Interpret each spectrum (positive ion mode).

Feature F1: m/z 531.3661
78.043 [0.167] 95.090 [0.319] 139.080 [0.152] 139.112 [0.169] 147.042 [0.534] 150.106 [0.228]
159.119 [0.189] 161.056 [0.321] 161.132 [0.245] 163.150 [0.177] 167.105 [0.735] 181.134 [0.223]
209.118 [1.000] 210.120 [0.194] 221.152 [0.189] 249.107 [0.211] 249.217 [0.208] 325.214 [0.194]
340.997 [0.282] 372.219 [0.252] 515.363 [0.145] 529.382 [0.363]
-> Ion formula probably C30H52NaO6+. A better scan would help confirm this. Retention time: 596 s.

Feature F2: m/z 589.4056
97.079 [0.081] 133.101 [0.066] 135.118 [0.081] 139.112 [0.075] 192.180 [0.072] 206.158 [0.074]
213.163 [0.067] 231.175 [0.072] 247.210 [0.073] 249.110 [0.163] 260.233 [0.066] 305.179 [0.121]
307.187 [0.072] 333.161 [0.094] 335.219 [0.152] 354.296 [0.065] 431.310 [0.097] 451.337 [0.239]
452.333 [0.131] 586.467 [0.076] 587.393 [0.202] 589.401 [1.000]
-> Fragments with one fitting formula: 133.101 C10H13+. Formula: undetermined. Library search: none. Retention time: 600 s.

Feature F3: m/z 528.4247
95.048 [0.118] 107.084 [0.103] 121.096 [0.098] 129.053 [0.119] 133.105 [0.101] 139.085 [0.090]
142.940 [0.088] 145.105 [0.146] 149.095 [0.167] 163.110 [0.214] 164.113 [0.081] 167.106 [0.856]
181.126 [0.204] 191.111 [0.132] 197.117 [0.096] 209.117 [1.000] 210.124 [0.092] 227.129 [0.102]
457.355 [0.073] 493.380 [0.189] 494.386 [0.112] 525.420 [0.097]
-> Ion C30H58NO6+, likely [M+NH4]+ of C30H54O6; structure open. A better scan would help confirm this. Retention time: 598 s.
Peaks:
m/z 95.048 C6H7O+
m/z 107.084 C8H11+
m/z 129.053 C6H9O3+
m/z 149.095 C10H13O+
m/z 167.106 C10H15O2+
m/z 197.117 C11H17O3+
m/z 209.117 C12H17O3+
m/z 227.129 C15H17NO+•

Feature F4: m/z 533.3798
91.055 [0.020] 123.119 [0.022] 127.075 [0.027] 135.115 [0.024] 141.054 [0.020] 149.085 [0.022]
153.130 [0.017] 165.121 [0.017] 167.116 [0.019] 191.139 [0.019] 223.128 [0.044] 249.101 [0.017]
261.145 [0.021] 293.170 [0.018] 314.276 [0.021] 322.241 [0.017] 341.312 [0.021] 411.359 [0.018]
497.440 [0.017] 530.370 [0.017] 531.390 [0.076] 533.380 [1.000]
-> Ion formula probably C30H54NaO6+. This ion alone may not settle the call. Retention time: 599 s.

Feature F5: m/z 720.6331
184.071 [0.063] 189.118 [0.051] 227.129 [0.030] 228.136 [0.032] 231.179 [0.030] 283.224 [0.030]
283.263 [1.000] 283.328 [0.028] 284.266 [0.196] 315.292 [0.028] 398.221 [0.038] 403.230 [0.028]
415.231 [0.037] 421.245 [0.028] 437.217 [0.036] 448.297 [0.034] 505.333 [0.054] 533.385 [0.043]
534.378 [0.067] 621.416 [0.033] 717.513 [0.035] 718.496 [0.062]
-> Tentatively CCCCCCCCCCCCCCCC(=O)OCCOCCOCCOCCOCCOCCOCCCCCCCCCCCCC or a related isomer (C41H82O8, [M+NH4]+). A better scan would help confirm this. Retention time: 603 s.
Chance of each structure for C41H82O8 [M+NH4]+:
58% CCCCCCCCCCCCCCCC(=O)OCCOCCOCCOCCOCCOCCOCCCCCCCCCCCCC
42% none of these
Peaks:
m/z 283.263 C18H35O2+

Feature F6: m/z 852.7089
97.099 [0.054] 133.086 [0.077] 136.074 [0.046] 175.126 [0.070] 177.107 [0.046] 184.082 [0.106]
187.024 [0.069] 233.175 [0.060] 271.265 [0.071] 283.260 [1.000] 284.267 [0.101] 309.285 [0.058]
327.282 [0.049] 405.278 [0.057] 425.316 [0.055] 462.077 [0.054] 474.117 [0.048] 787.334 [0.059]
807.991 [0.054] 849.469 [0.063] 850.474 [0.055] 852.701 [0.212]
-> Ion formula probably C54H94NO6+. A better scan would help confirm this. Much of the strong signal is not assigned to this ion. Retention time: 589 s.

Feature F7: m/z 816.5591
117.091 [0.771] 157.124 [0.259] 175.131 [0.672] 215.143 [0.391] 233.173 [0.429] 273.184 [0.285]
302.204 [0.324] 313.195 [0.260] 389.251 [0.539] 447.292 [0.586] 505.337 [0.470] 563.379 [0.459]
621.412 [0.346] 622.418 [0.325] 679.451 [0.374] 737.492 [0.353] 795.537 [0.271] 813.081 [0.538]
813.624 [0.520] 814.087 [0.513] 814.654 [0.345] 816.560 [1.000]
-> Fragments with one fitting formula: 117.091 C6H13O2+. Formula: undetermined. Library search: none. Retention time: 597 s.

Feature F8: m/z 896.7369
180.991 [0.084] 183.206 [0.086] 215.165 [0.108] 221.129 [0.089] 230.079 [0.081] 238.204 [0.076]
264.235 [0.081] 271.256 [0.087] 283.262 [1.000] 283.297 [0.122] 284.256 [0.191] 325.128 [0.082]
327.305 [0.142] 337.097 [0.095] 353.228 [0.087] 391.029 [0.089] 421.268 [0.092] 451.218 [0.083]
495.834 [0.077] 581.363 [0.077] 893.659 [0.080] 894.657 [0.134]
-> Formula: undetermined. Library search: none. Retention time: 593 s.

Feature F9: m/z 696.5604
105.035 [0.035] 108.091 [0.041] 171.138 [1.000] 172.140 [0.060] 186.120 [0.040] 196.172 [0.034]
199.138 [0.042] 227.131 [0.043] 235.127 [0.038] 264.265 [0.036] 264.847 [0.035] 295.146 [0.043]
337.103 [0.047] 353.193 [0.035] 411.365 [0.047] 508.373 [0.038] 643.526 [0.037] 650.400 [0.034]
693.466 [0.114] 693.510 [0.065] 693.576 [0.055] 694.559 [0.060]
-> Ion formula probably C37H78NO10+. Retention time: 597 s.
Peaks:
m/z 171.138 C10H19O2+

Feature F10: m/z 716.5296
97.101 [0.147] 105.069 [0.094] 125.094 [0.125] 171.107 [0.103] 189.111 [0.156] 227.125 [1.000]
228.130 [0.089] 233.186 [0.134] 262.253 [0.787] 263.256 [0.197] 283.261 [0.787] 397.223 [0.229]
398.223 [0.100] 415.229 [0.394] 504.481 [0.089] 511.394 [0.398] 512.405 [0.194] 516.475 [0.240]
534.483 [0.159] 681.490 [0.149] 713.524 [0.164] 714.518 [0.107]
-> Ion formula probably C39H74NO10+. Retention time: 605 s.
Peaks:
m/z 97.101 C7H13+
m/z 105.069 C8H9+
m/z 189.111 C9H17O4+
m/z 262.253 C18H32N+
m/z 283.261 C18H35O2+
m/z 415.229 C21H35O8+
m/z 516.475 C34H62NO2+
m/z 681.490 C39H69O9+ (H2O + NH3 lost)

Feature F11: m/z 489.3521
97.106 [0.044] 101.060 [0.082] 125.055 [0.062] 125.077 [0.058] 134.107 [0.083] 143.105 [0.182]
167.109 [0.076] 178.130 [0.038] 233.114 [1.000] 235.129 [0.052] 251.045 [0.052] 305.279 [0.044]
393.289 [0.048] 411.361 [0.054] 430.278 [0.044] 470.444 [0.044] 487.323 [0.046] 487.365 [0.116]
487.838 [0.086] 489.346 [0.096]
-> Ion formula probably C28H50NaO5+. A better scan would help confirm this. Retention time: 588 s.
Peaks:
m/z 101.060 C5H9O2+
m/z 233.114 C12H18NaO3+
m/z 235.129 C12H20NaO3+
m/z 305.279 C19H38NaO+

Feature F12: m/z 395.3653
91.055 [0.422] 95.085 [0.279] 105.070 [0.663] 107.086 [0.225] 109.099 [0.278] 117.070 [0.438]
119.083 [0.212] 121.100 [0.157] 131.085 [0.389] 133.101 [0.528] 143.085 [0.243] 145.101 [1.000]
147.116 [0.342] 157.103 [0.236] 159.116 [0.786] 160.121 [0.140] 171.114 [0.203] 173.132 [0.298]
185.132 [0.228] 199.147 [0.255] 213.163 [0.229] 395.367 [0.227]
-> Ion formula probably C29H47+. Class: Steroids and steroid derivatives. Retention time: 593 s.
Chance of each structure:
19% Ikshusterol, CCC(CCC(C)C1CCC2C3C(O)C=C4CC(O)CCC4(C)C3CCC12C)C(C)C as [M+H-2H2O]+
4% Stigmast-4-ene-3,6-diol, CCC(CCC(C)C1CCC2C3CC(O)C4=CC(O)CCC4(C)C3CCC12C)C(C)C as [M+H-2H2O]+
4% CCC(CCC(C)C1CCC2C3C=CC4=CC=CCC4(C)C3CCC12C)C(C)C as [M+H]+
73% none of these
Peaks:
m/z 91.055 C7H7+
m/z 95.085 C7H11+
m/z 105.070 C8H9+
m/z 107.086 C8H11+
m/z 117.070 C9H9+
m/z 121.100 C9H13+
m/z 131.085 C10H11+
m/z 133.101 C10H13+
m/z 143.085 C11H11+
m/z 145.101 C11H13+
m/z 147.116 C11H15+
m/z 159.116 C12H15+
m/z 173.132 C13H17+
m/z 185.132 C14H17+
m/z 199.147 C15H19+
m/z 213.163 C16H21+
m/z 395.367 precursor

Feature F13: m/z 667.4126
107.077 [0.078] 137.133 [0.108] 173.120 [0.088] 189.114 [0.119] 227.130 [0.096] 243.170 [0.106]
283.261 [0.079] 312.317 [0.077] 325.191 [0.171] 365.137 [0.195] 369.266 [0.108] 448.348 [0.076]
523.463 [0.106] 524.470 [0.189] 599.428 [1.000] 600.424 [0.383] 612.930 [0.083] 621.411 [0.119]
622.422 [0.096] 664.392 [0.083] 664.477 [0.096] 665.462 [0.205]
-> Ion formula probably C38H60NaO8+. A better scan would help confirm this. Retention time: 589 s.
Peaks:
m/z 137.133 C10H17+
m/z 243.170 C15H24NaO+
m/z 283.261 C18H35O2+
m/z 365.137 C22H21O5+
m/z 621.411 C37H58NaO6+ (CH2O2 lost)

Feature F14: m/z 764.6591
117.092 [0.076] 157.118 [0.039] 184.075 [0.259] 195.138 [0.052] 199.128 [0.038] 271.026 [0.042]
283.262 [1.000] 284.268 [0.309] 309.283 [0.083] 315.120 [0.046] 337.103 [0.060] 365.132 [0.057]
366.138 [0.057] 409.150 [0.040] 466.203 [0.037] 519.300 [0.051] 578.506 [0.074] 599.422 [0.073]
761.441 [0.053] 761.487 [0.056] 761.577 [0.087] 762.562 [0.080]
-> Ion formula probably C43H90NO9+. A better scan would help confirm this. Retention time: 590 s.
Peaks:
m/z 184.075 C12H10NO+
m/z 195.138 C12H19O2+
m/z 283.262 C18H35O2+

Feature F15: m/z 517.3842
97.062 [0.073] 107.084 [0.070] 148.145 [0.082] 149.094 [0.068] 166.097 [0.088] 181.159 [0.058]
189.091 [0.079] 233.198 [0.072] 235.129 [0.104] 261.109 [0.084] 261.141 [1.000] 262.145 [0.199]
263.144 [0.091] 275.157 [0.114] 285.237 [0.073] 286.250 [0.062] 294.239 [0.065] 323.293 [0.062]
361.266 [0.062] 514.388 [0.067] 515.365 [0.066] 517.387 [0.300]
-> Composition C30H54NaO5+; not identified further. A better scan would help confirm this. Much of the strong signal is not assigned to this ion. Retention time: 595 s.

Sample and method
Species: Homo sapiens
Mass spectrometer: maXis
Study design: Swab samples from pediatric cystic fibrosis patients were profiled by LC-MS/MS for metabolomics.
Clinical group: pediatric cystic fibrosis
Method: maXis LC-MS/MS
Data set: Pediatric CF samples
MassIVE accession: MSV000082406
